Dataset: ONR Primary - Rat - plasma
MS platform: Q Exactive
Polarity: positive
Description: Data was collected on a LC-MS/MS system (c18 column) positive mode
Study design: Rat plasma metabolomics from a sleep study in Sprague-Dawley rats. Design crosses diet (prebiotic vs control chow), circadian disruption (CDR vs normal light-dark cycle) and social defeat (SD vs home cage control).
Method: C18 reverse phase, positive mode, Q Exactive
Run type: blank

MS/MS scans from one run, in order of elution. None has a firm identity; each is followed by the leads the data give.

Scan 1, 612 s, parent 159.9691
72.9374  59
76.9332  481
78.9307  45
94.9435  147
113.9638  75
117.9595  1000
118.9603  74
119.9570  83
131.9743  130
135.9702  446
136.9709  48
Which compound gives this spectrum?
Reads as inorganic or metal-containing ion.

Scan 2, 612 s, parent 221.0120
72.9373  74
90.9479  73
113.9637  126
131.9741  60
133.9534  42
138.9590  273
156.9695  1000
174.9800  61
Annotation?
Reads as inorganic or metal-containing ion.

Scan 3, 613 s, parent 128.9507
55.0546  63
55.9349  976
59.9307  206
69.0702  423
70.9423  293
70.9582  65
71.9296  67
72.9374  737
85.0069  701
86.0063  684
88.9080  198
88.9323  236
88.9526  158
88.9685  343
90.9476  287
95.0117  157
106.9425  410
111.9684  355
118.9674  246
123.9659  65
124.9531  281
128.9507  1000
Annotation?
Reads as inorganic or metal-containing ion.

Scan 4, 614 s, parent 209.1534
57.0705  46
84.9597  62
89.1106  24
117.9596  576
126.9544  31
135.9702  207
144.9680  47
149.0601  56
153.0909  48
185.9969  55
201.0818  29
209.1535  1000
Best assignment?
Ion formula probably C13H21O2+. Another ion of the same compound would help confirm this.

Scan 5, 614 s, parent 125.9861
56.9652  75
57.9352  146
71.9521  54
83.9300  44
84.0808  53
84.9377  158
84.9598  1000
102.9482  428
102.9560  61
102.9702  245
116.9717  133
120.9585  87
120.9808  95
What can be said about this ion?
Reads as inorganic or metal-containing ion.

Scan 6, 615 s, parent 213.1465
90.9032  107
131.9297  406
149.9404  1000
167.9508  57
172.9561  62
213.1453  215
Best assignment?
Reads as inorganic or metal-containing ion.

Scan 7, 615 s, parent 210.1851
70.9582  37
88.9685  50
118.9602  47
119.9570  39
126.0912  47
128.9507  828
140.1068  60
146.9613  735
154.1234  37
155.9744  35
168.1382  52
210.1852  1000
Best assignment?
Reads as inorganic or metal-containing ion.

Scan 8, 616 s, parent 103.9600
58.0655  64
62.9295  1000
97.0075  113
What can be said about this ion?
Reads as inorganic or metal-containing ion.

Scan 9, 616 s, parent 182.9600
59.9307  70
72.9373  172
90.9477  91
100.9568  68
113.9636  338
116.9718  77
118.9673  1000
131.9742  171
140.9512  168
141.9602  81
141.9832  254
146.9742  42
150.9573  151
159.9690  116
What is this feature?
Reads as inorganic or metal-containing ion.

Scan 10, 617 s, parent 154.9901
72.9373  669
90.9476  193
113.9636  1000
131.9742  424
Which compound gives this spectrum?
Reads as inorganic or metal-containing ion.

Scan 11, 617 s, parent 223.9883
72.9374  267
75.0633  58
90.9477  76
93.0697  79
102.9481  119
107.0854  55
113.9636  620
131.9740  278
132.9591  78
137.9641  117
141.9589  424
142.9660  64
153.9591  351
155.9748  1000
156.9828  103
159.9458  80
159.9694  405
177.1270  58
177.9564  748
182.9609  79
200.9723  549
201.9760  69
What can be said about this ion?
Reads as inorganic or metal-containing ion.

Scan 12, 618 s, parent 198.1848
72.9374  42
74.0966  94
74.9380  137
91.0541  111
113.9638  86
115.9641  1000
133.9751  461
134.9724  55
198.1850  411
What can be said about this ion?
Ion formula probably C12H24NO+. The call may need more than this one scan. Some main peaks are unassigned, so the spectrum may be mixed.

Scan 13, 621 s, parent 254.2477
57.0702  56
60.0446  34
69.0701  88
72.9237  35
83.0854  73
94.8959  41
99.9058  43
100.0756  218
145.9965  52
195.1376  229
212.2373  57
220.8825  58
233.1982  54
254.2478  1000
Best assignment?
Composition C16H32NO+; not identified further. This scan alone may not settle the call.
Peak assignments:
  m/z 254.2478 precursor
  m/z 212.2373 C14H30N+ loss of C2H2O
  m/z 100.0756 C5H10NO+
  m/z 83.0854 C6H11+
  m/z 69.0701 C5H9+
  m/z 60.0446 C2H6NO+
  m/z 57.0702 C4H9+

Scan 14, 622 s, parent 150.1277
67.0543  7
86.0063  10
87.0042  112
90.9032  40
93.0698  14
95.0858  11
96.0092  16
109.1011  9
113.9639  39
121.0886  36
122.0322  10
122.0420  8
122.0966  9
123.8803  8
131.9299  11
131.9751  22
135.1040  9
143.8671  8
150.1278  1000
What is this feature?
Composition C10H16N+; not identified further.

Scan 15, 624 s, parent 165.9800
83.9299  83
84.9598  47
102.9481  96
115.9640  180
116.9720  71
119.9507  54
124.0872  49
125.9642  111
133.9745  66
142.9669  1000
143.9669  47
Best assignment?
Reads as inorganic or metal-containing ion.

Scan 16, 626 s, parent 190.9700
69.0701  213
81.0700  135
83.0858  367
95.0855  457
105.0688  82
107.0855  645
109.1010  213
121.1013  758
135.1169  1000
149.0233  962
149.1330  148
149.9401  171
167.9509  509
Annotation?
Formula: undetermined. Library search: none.

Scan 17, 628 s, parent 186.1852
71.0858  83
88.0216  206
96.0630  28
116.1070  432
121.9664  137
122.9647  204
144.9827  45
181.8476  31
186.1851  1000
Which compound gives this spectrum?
Likely formula C11H23NO ([M+H]+, ion C11H24NO+).

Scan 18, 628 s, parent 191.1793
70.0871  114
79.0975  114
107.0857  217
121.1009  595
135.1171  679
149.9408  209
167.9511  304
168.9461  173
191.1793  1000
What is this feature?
Ion formula probably C14H23+. The call may need more than this one scan.
Peak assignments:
  m/z 191.1793 precursor
  m/z 135.1171 C10H15+ loss of C4H8
  m/z 121.1009 C9H13+ loss of C5H10
  m/z 107.0857 C8H11+ loss of C6H12

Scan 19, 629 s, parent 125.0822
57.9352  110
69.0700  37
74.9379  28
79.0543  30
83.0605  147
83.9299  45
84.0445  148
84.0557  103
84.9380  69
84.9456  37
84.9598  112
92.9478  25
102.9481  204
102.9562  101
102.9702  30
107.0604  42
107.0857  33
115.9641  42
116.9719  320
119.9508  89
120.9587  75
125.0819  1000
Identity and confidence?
Ion formula probably C5H9N4+. The call may need more than this one scan.

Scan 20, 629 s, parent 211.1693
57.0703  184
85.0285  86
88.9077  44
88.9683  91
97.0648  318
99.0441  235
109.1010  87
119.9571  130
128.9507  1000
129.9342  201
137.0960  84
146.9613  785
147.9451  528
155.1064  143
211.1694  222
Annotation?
Ion formula probably C13H23O2+. The call may need more than this one scan. Some main peaks are unassigned, so the spectrum may be mixed.

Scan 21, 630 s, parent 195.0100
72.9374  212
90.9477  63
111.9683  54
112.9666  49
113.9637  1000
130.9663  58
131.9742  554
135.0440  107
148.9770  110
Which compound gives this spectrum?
Reads as inorganic or metal-containing ion.

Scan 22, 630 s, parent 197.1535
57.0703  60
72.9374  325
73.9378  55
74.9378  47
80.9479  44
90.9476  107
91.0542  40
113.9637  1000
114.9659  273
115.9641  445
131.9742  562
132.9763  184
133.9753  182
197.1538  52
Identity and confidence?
Reads as inorganic or metal-containing ion.
